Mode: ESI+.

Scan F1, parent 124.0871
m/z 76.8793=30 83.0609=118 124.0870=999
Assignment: The ion is C6H10N3+. A better scan would help confirm this. RT 5.6 min.

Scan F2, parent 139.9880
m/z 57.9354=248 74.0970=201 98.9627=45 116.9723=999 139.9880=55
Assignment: Reads as inorganic or metal-containing ion. RT 5.5 min.

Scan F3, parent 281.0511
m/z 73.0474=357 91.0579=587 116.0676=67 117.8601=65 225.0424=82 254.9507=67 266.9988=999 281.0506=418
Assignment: Reads as siloxane background ion. RT 5.6 min.

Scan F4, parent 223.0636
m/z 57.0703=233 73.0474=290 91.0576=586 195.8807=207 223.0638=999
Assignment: Reads as metal adduct ion. A better scan would help confirm this. RT 5.4 min.

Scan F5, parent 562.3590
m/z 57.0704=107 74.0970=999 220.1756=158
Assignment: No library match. Formula: undetermined. Fragments with one fitting formula: 74.0970 C4H12N+, 57.0704 C4H9+. RT 5.5 min.

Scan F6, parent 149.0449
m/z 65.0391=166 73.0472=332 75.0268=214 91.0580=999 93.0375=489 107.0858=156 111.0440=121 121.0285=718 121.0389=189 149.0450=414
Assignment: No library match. Formula: undetermined. Fragments with one fitting formula: 111.0440 C6H7O2+. RT 5.6 min.

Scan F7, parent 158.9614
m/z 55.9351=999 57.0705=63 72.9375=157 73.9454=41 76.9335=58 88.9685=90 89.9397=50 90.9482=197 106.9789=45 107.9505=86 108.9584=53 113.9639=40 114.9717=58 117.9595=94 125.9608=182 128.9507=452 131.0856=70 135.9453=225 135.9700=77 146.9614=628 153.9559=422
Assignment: Reads as inorganic or metal-containing ion. RT 5.5 min.

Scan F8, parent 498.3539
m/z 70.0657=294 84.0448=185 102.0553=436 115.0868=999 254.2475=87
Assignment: Ion formula probably C26H48N3O6+. RT 5.5 min.

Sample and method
Organisms in the study include: Botrytis cinerea, Bacillus subtilis
Acquired on: Q Exactive HF
Method: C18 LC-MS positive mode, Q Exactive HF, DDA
Study: Botrytis-Bacillus - Interaction
Tags: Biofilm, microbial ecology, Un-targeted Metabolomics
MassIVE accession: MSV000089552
